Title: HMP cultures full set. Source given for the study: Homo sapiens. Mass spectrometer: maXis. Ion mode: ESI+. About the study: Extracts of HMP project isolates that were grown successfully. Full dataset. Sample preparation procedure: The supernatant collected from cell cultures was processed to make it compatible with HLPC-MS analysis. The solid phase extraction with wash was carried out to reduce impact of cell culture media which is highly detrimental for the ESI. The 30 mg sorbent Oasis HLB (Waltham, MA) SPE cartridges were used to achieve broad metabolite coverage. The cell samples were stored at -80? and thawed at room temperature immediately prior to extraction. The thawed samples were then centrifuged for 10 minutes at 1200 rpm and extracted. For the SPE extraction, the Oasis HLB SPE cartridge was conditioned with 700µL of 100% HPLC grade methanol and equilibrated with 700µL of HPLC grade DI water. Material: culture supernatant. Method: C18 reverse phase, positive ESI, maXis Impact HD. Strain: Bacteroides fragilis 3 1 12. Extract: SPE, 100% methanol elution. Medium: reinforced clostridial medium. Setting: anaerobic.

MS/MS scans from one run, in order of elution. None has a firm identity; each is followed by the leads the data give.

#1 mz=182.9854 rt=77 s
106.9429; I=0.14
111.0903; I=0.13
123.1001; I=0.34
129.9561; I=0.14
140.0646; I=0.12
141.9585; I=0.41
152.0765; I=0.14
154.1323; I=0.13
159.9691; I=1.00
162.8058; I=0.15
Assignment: Likely inorganic or metal-containing ion. This scan alone may not settle the call. Estimated probability 0.72.

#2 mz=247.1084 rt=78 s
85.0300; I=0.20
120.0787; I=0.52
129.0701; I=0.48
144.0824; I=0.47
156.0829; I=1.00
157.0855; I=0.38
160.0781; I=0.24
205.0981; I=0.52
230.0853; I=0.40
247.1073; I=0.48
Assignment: C13H15N2O3+; most likely C13H14N2O3 as [M+H]+. No structure assigned.

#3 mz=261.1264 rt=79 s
86.0941; I=0.14
103.0545; I=0.08 "C8H7+"
120.0834; I=0.18 "C5H14NS+"
130.0632; I=0.09
132.0815; I=0.10 "C9H10N+"
160.0733; I=0.10
169.1317; I=0.10 "C9H17N2O+"
197.1287; I=1.00 "C10H17N2O2+"
198.1302; I=0.13
219.1114; I=0.08
Assignment: C11H21N2O3S+; most likely C11H20N2O3S as [M+H]+. No structure assigned. This scan alone may not settle the call. Estimated probability 0.80.

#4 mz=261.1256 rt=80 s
107.0482; I=0.24 "C7H7O+"
130.0643; I=0.21 "C9H8N+"
132.0796; I=0.22 "C9H10N+"
141.1021; I=0.22 "C7H13N2O+"
146.0625; I=0.34 "C6H12NOS+"
170.0611; I=0.18
188.0725; I=0.78 "C8H14NO2S+"
197.1291; I=1.00 "C10H17N2O2+"
205.0958; I=0.25
261.1246; I=0.81 "C11H21N2O3S+ (precursor)"
Assignment: C11H21N2O3S+; most likely C11H20N2O3S as [M+H]+. No structure assigned. Estimated probability 0.80.

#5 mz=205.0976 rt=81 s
91.0528; I=0.07 "C7H7+"
103.0522; I=0.06
105.0681; I=0.06
120.0807; I=0.71 "C8H10N+"
131.0495; I=0.06 "C9H7O+"
132.0822; I=0.20
160.0764; I=0.13 "C10H10NO+"
177.1029; I=0.24 "C10H13N2O+"
188.0681; I=0.09
205.0967; I=1.00 "C11H13N2O2+ (precursor)"
Assignment: C11H13N2O2+; most likely C11H12N2O2 as [M+H]+. No structure assigned. This scan alone may not settle the call. Estimated probability 0.92.
Possible structures for C11H12N2O2 [M+H]+ (probability): O=C1CNC(=O)C(Cc2ccccc2)N1 (0.38) | 5-benzyl-1,3-diazinane-4,6-dione, O=C1NCNC(=O)C1Cc1ccccc1 (0.03) | something else (0.59)

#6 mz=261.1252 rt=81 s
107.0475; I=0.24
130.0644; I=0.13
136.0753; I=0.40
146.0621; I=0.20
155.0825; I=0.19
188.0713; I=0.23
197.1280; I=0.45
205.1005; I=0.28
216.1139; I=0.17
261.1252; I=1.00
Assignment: Formula: undetermined. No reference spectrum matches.

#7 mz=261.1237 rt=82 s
107.0483; I=0.28 "C7H7O+"
136.0748; I=0.48 "C8H10NO+"
146.0605; I=0.13 "C9H8NO+"
154.0727; I=0.12 "C7H10N2O2+•"
155.0811; I=0.19 "C7H11N2O2+"
188.0694; I=0.20 "C11H10NO2+"
197.1275; I=0.24
205.0928; I=0.18
233.1273; I=0.13 "C13H17N2O2+"
261.1225; I=1.00 "C14H17N2O3+ (precursor)"
Assignment: [M+H]+ of C14H16N2O3; probably cyclo(tyrosyl-prolyl), O=C1NC(Cc2ccc(O)cc2)C(=O)N2CCCC12 or a near isomer. Estimated probability 0.77.
Possible structures for C14H16N2O3 [M+H]+ (probability): cyclo(tyrosyl-prolyl), O=C1NC(Cc2ccc(O)cc2)C(=O)N2CCCC12 (0.77) | O=C1NC2CCCN(C2=O)C1Cc1ccc(O)cc1 (0.09) | O=C1CN2C(=O)C(CCC2Cc2ccc(O)cc2)N1 (0.04) | something else (0.10)

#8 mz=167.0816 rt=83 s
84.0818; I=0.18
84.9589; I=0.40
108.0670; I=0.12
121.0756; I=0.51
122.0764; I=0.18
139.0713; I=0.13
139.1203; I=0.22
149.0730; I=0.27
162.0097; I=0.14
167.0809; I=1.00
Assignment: Composition C8H11N2O2+; not identified further. This scan alone may not settle the call.

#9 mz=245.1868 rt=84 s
86.0953; I=1.00 "C5H12N+"
87.1061; I=0.07
120.0807; I=0.13 "C8H10N+"
132.0787; I=0.07
154.0720; I=0.06
159.0909; I=0.06
160.9797; I=0.07
189.1315; I=0.06
198.1259; I=0.07
245.1865; I=0.07 "C12H25N2O3+ (precursor)"
Assignment: C12H25N2O3+; most likely C12H24N2O3 as [M+H]+. No structure assigned. Estimated probability 0.87.
Possible structures for C12H24N2O3 [M+H]+ (probability): Leucylleucine, CC(C)CC(N)C(=O)NC(CC(C)C)C(=O)O (0.07) | H-Leu-Ile-OH, CCC(C)C(NC(=O)C(N)CC(C)C)C(=O)O (0.05) | something else (0.88)

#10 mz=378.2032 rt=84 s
116.0712; I=0.94 "C5H10NO2+"
127.0838; I=0.16
136.0763; I=0.77 "C8H10NO+"
137.0862; I=0.15
163.0546; I=0.10 "C13H7+"
173.0918; I=0.11 "C7H13N2O3+"
235.1436; I=1.00 "C13H19N2O2+"
236.1466; I=0.10
263.1433; I=0.25
368.1714; I=0.12
Assignment: Tentative composition C19H28N3O5+. Class: Carboxylic acids and derivatives. Estimated probability 0.58.
Possible structures for C19H27N3O5 [M+H]+ (probability): Val-Tyr-Pro, CC(C)C(N)C(=O)NC(Cc1ccc(O)cc1)C(=O)N1CCCC1C(=O)O (0.29) | Tyr-Val-Pro, CC(C)C(NC(=O)C(N)Cc1ccc(O)cc1)C(=O)N1CCCC1C(=O)O (0.11) | something else (0.60)

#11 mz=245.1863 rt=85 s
84.0805; I=0.03
86.0954; I=1.00 "C5H12N+"
87.0999; I=0.04
110.0688; I=0.03
132.1006; I=0.09 "C6H14NO2+"
154.0735; I=0.04
158.0946; I=0.02
199.1796; I=0.07 "C11H23N2O+"
217.1293; I=0.06
245.1888; I=0.17
Assignment: [M+H]+ of C12H24N2O3; a weak lead is Leucylleucine, CC(C)CC(N)C(=O)NC(CC(C)C)C(=O)O or something close to it. Estimated probability 0.51.
Possible structures for C12H24N2O3 [M+H]+ (probability): Leucylleucine, CC(C)CC(N)C(=O)NC(CC(C)C)C(=O)O (0.51) | H-Leu-Ile-OH, CCC(C)C(NC(=O)C(N)CC(C)C)C(=O)O (0.07) | H-Ile-Leu-OH, CCC(C)C(N)C(=O)NC(CC(C)C)C(=O)O (0.04) | something else (0.38)

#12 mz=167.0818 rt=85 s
84.9594; I=0.10
102.9736; I=0.07
120.0770; I=0.09
121.0748; I=0.26 "C7H9N2+"
122.0823; I=0.16 "C7H10N2+•"
139.1407; I=0.05
140.9808; I=0.04
141.1013; I=0.04
149.0710; I=0.15 "C8H9N2O+"
167.0820; I=1.00 "C8H11N2O2+ (precursor)"
Assignment: C8H11N2O2+; most likely C8H10N2O2 as [M+H]+. No structure assigned. This scan alone may not settle the call. Estimated probability 0.79.

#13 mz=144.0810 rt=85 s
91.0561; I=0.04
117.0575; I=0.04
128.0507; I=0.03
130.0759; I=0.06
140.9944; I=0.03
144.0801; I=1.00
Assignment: Tentative composition C10H10N+. This scan alone may not settle the call.

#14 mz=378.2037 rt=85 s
110.0701; I=0.14 "C5H8N3+"
115.0869; I=0.11 "C5H11N2O+"
116.0688; I=0.89
136.0764; I=1.00 "C8H10NO+"
169.1351; I=0.19
173.0930; I=0.21 "C10H11N3+•"
235.1438; I=0.76 "C13H19N2O2+"
263.1403; I=0.58
279.1327; I=0.23 "C14H19N2O4+"
313.0655; I=0.10
Assignment: [M+H]+ of C19H27N3O5; a weak lead is Tyr-Val-Pro, CC(C)C(NC(=O)C(N)Cc1ccc(O)cc1)C(=O)N1CCCC1C(=O)O or something close to it. Estimated probability 0.64.
Possible structures for C19H27N3O5 [M+H]+ (probability): Tyr-Val-Pro, CC(C)C(NC(=O)C(N)Cc1ccc(O)cc1)C(=O)N1CCCC1C(=O)O (0.64) | Val-Tyr-Pro, CC(C)C(N)C(=O)NC(Cc1ccc(O)cc1)C(=O)N1CCCC1C(=O)O (0.06) | something else (0.30)

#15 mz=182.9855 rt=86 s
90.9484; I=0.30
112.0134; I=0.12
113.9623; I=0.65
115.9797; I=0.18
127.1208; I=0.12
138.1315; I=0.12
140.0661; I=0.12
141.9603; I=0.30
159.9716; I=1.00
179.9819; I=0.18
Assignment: Likely inorganic or metal-containing ion. This scan alone may not settle the call. Estimated probability 0.76.

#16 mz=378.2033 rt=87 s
110.0752; I=0.15
116.0707; I=0.57 "C5H10NO2+"
136.0760; I=1.00 "C8H10NO+"
173.0940; I=0.12 "C10H11N3+•"
197.1324; I=0.15 "C15H17+"
235.1459; I=0.60 "C18H19+"
236.1403; I=0.11
263.1399; I=0.31 "C14H19N2O3+"
279.1339; I=0.18 "C14H19N2O4+"
378.2081; I=0.14
Assignment: Tentative composition C19H28N3O5+. Estimated probability 0.58.
Possible structures for C19H27N3O5 [M+H]+ (probability): Val-Tyr-Pro, CC(C)C(N)C(=O)NC(Cc1ccc(O)cc1)C(=O)N1CCCC1C(=O)O (0.37) | Tyr-Val-Pro, CC(C)C(NC(=O)C(N)Cc1ccc(O)cc1)C(=O)N1CCCC1C(=O)O (0.10) | something else (0.53)

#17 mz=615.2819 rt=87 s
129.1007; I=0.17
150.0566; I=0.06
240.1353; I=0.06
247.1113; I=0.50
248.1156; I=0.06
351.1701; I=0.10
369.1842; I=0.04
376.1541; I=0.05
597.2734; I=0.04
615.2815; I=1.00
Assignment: C26H43N6O9S+; most likely C26H42N6O9S as [M+H]+. No structure assigned. This scan alone may not settle the call. Estimated probability 0.86.

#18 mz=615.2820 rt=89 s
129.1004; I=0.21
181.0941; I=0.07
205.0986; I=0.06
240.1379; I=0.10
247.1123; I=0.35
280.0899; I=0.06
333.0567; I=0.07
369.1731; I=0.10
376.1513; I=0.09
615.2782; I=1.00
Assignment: C26H43N6O9S+; most likely C26H42N6O9S as [M+H]+. No structure assigned. Class: Polypeptides. This scan alone may not settle the call. Estimated probability 0.87.

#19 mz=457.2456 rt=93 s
84.0794; I=0.04 "C5H10N+"
107.0474; I=0.07
136.0753; I=0.19 "C8H10NO+"
154.0740; I=0.08
155.0801; I=0.07 "C7H11N2O2+"
169.1315; I=0.03
197.1290; I=0.47 "C10H17N2O2+"
233.1265; I=0.03
261.1235; I=1.00 "C14H17N2O3+"
262.1288; I=0.14
Assignment: [M+H]+ of C24H32N4O5; a weak lead is Mabetailiamide, CC(C)C1NC(=O)C2CCCN2C(=O)C(Cc2ccc(O)cc2)NC(=O)C2CCCN2C1=O or something close to it. Class: Carboxylic acids and derivatives. Estimated probability 0.58.
Possible structures for C24H32N4O5 [M+H]+ (probability): Mabetailiamide, CC(C)C1NC(=O)C2CCCN2C(=O)C(Cc2ccc(O)cc2)NC(=O)C2CCCN2C1=O (0.58) | something else (0.42)

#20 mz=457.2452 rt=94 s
107.0503; I=0.06
136.0746; I=0.14 "C8H10NO+"
154.0742; I=0.17 "C7H10N2O2+•"
155.0840; I=0.11 "C12H11+"
197.1281; I=0.67 "C10H17N2O2+"
198.1285; I=0.10
233.1305; I=0.07 "C18H17+"
261.1230; I=1.00 "C14H17N2O3+"
262.1265; I=0.16
263.1230; I=0.04
Assignment: [M+H]+ of C24H32N4O5; a weak lead is Mabetailiamide, CC(C)C1NC(=O)C2CCCN2C(=O)C(Cc2ccc(O)cc2)NC(=O)C2CCCN2C1=O or something close to it. Estimated probability 0.57.
Possible structures for C24H32N4O5 [M+H]+ (probability): Mabetailiamide, CC(C)C1NC(=O)C2CCCN2C(=O)C(Cc2ccc(O)cc2)NC(=O)C2CCCN2C1=O (0.57) | something else (0.43)

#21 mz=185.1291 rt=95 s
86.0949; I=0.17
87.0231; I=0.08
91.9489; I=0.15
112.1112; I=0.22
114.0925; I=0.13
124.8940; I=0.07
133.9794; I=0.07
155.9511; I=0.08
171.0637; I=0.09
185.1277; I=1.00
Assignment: Tentative composition C9H17N2O2+. This scan alone may not settle the call.

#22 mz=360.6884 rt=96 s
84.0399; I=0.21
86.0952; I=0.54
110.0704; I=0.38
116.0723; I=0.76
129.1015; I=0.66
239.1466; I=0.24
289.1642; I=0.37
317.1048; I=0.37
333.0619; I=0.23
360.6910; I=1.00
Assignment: Fragments with one fitting formula: 86.0952 C5H12N+. Commonly read as 86.0952 (leucine or isoleucine immonium), though other structures fit. Formula: undetermined. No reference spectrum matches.

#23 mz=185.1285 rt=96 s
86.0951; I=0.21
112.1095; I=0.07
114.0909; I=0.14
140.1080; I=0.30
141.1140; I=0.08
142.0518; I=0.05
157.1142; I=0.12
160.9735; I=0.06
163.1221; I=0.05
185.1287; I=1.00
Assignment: C9H17N2O2+; most likely C9H16N2O2 as [M+H]+. No structure assigned.

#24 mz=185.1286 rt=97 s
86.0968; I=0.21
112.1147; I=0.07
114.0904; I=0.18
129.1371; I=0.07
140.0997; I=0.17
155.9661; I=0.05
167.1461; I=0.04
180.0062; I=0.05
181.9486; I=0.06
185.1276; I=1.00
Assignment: C9H17N2O2+; most likely C9H16N2O2 as [M+H]+. No structure assigned.

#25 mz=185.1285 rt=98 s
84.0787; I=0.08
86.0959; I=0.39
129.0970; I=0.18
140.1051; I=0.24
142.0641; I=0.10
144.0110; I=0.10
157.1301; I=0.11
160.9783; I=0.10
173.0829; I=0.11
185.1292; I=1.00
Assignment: C9H17N2O2+; most likely C9H16N2O2 as [M+H]+. No structure assigned.

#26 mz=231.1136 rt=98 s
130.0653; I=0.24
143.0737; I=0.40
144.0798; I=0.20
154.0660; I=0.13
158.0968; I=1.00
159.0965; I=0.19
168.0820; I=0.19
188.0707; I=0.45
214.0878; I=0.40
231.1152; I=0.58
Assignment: Neutral losses: NH3 to 214.0878. Fragments with one fitting formula: 158.0968 C11H12N+, 130.0653 C9H8N+. Commonly read as 130.0653 (indole methylene), though other structures fit. Formula: undetermined. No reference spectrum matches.

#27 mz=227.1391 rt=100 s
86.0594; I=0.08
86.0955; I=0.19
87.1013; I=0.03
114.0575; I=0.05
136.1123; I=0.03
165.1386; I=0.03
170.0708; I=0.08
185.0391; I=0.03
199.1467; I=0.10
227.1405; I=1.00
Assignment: Fragments with one fitting formula: 165.1386 C10H17N2+, 136.1123 C9H14N+, 86.0955 C5H12N+, 86.0594 C4H8NO+. Commonly read as 86.0955 (leucine or isoleucine immonium), though other structures fit. Formula: undetermined. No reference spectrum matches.

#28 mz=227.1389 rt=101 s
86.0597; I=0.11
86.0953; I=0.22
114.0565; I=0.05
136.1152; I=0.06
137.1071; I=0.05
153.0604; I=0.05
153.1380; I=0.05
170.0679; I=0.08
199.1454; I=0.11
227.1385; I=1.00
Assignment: C11H19N2O3+; most likely C11H18N2O3 as [M+H]+. No structure assigned.

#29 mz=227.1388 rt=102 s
86.0595; I=0.08 "C4H8NO+"
86.0961; I=0.15 "C5H12N+"
114.0535; I=0.07 "C5H8NO2+"
116.0695; I=0.05 "C5H10NO2+"
153.1384; I=0.07 "C9H17N2+"
166.1218; I=0.04 "C10H16NO+"
170.0680; I=0.15 "C7H10N2O3+•"
181.0899; I=0.03
199.1423; I=0.08 "C10H19N2O2+"
227.1393; I=1.00 "C11H19N2O3+ (precursor)"
Assignment: C11H19N2O3+; most likely C11H18N2O3 as [M+H]+. No structure assigned. Estimated probability 0.81.

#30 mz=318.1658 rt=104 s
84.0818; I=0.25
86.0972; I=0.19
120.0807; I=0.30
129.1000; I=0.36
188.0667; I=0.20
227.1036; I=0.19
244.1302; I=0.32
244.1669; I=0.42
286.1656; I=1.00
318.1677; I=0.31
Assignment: Tentative composition C13H24N3O6+. This scan alone may not settle the call.

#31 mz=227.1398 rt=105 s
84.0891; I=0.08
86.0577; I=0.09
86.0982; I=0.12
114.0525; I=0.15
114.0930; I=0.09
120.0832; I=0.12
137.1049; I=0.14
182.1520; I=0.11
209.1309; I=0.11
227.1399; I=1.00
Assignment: Tentative composition C11H19N2O3+.

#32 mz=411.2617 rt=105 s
79.0550; I=0.10 "C6H7+"
86.0971; I=0.17 "C5H12N+"
211.1531; I=0.09
213.1260; I=1.00 "C15H17O+"
227.1197; I=0.12
267.1720; I=0.13 "C19H23O+"
309.0570; I=0.10
342.2044; I=0.10 "C21H28NO3+"
361.1742; I=0.16
399.7544; I=0.10
Assignment: Tentative composition C25H35N2O3+. This scan alone may not settle the call. Estimated probability 0.78.

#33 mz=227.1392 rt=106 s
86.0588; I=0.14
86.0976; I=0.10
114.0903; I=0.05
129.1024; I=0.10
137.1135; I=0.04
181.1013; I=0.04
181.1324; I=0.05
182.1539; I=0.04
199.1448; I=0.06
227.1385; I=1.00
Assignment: Composition C11H19N2O3+; not identified further.

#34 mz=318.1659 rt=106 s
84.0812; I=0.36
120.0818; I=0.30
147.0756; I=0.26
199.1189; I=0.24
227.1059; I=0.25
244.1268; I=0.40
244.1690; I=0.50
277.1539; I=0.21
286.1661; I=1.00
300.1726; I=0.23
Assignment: Tentative composition C13H24N3O6+. The call may need more than this one scan.
